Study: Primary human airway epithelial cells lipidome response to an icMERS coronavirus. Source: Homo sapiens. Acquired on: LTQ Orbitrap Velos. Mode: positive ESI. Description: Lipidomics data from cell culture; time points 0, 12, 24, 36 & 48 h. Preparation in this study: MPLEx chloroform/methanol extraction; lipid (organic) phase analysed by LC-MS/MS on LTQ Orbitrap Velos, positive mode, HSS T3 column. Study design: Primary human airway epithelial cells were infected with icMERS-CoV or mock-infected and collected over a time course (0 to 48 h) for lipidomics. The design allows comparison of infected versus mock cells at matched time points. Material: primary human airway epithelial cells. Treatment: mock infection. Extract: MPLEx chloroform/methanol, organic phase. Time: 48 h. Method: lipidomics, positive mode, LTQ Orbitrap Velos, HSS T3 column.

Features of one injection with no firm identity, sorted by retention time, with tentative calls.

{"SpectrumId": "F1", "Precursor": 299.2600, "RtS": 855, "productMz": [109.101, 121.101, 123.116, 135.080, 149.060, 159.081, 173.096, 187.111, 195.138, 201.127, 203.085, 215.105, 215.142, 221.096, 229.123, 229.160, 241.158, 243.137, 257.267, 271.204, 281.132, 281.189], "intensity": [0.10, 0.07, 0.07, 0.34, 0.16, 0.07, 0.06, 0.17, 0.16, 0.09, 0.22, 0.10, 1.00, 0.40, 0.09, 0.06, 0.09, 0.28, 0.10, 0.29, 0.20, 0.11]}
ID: No confident formula. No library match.

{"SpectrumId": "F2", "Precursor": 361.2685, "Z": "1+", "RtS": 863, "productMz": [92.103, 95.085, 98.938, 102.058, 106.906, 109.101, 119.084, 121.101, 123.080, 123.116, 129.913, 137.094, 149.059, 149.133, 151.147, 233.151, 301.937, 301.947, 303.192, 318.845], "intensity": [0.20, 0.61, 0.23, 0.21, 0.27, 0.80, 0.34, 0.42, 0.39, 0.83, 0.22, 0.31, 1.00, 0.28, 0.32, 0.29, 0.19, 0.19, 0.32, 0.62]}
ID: By mass alone: 149.133 C11H17+, 123.116 C9H15+, 121.101 C9H13+, 119.084 C9H11+, 109.101 C8H13+, 95.085 C7H11+. No confident formula. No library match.

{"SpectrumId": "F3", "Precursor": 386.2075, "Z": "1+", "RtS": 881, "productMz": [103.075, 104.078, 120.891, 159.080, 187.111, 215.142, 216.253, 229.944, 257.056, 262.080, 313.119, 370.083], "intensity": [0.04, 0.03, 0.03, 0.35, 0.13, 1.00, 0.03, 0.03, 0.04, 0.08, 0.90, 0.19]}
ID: Tentative formulas, best first: C19H33NO5P+ 0.69. The first would be C19H32NO5P as [M+H]+. Under C19H33NO5P+: peaks explained: 313.119 C15H22O5P+, 215.142 C15H19O+, 187.111 C13H15O+, 159.080 C11H11O+. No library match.

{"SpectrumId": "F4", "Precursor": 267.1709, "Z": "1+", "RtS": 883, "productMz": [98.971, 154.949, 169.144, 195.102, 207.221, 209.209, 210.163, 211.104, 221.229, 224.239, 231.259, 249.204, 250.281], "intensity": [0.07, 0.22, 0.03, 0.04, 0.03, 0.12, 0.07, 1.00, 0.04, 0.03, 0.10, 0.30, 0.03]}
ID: Composition C12H28O4P+; not identified further. A better scan would help confirm this. Much of the strong signal is not assigned to this ion.

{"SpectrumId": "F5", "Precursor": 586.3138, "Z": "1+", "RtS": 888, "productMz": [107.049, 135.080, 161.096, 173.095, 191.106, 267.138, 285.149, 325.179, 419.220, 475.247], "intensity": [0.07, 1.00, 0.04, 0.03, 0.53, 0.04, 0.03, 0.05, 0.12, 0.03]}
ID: [M+NH4]+ of C36H40O6; best candidate, uncertain: CC(C)(c1ccc(O)cc1)c1ccc(OCC(O)COc2ccc(C(C)(C)c3ccc(OCC4CO4)cc3)cc2)cc1.
Peak assignments: 107.049 C7H7O+; 135.080 C9H11O+; 161.096 C11H13O+; 191.106 C12H15O2+; 325.179 C21H25O3+; 419.220 C27H31O4+ (loss of C9H13NO2)
Structure candidates for C36H40O6 [M+NH4]+, most likely first: CC(C)(c1ccc(O)cc1)c1ccc(OCC(O)COc2ccc(C(C)(C)c3ccc(OCC4CO4)cc3)cc2)cc1 (0.57); CC1(C)c2ccc(cc2)OCC(O)COc2ccc(cc2)C(C)(C)c2ccc(cc2)OCC(O)COc2ccc1cc2 (0.12); none of these (0.31)

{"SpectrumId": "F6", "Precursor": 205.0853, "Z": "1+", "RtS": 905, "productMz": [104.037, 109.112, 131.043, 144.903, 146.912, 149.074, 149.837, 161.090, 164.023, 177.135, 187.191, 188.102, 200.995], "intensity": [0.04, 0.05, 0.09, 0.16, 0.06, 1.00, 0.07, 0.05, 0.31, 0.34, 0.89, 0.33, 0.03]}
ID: Tentative composition C12H13O3+. A better scan would help confirm this. Much of the strong signal is not assigned to this ion.

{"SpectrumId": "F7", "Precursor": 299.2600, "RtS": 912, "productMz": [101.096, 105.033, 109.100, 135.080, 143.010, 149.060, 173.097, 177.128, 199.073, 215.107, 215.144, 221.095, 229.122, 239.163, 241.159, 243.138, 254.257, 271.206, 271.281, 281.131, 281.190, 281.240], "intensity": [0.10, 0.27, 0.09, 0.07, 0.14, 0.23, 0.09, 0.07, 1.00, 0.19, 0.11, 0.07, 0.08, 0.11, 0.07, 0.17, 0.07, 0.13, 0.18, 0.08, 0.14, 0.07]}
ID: No confident formula. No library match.

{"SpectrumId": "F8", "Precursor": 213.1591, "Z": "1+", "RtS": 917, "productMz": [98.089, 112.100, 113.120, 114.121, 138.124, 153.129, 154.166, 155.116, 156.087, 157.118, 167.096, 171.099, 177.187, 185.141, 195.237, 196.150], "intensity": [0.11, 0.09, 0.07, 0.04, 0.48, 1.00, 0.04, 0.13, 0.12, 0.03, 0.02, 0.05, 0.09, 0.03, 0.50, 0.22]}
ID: Composition C11H21N2O2+; not identified further. A better scan would help confirm this. Much of the strong signal is not assigned to this ion.

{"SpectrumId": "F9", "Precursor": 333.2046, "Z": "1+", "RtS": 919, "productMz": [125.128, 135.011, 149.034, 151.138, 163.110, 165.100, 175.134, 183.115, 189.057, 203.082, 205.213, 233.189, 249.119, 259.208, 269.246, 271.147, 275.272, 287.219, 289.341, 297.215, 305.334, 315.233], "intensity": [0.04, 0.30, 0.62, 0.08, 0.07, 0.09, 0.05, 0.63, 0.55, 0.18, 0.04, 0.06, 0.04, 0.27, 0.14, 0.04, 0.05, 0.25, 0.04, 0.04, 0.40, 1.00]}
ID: Tentative composition C20H29O4+. Much of the strong signal is not assigned to this ion.

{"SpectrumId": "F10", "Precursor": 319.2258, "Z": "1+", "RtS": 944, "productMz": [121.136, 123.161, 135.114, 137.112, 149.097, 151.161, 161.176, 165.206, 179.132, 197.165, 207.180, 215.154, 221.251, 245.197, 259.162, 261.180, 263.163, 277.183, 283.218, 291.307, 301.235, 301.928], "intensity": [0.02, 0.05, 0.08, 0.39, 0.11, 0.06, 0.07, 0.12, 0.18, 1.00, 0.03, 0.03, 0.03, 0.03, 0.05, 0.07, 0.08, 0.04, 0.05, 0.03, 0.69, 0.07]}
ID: Composition C20H31O3+; not identified further. A better scan would help confirm this. Much of the strong signal is not assigned to this ion.

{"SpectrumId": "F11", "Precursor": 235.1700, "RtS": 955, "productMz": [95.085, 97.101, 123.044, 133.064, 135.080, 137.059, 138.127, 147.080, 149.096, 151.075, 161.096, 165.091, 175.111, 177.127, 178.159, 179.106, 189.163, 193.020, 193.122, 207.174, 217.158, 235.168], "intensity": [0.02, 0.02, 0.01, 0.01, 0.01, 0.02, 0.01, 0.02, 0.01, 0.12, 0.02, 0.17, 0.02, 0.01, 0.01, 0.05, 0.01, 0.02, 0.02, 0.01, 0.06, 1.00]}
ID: By mass alone: 149.096 C10H13O+, 123.044 C7H7O2+, 97.101 C7H13+, 95.085 C7H11+. No confident formula. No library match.

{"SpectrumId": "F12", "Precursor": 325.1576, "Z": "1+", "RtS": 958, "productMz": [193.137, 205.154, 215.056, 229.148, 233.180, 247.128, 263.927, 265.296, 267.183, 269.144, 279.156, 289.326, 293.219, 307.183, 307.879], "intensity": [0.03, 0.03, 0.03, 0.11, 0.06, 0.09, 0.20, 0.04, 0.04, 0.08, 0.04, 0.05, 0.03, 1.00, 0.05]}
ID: Tentative composition C24H21O+. A better scan would help confirm this. Much of the strong signal is not assigned to this ion.

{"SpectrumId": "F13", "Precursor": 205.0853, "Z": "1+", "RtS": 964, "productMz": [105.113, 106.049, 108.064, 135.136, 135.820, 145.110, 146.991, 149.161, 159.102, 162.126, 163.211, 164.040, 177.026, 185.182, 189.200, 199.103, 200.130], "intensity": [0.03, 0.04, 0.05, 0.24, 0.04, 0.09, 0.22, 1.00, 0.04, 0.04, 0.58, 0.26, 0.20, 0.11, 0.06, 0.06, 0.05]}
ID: Tentative composition C12H13O3+. A better scan would help confirm this. Much of the strong signal is not assigned to this ion.

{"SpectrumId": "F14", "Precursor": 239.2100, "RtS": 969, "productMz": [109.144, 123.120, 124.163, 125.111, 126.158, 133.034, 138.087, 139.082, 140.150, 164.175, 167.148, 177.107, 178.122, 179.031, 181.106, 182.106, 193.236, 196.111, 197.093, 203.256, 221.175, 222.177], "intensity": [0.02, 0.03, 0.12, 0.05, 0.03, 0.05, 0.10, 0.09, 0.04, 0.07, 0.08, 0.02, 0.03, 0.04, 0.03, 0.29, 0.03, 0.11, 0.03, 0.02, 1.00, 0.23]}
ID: Composition C14H27N2O+; not identified further. A better scan would help confirm this.

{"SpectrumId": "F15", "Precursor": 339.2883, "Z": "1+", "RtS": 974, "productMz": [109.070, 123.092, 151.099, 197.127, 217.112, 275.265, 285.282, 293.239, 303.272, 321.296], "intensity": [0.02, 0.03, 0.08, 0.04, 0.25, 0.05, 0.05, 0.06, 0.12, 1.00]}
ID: Composition C21H39O3+; not identified further. A better scan would help confirm this. Much of the strong signal is not assigned to this ion.
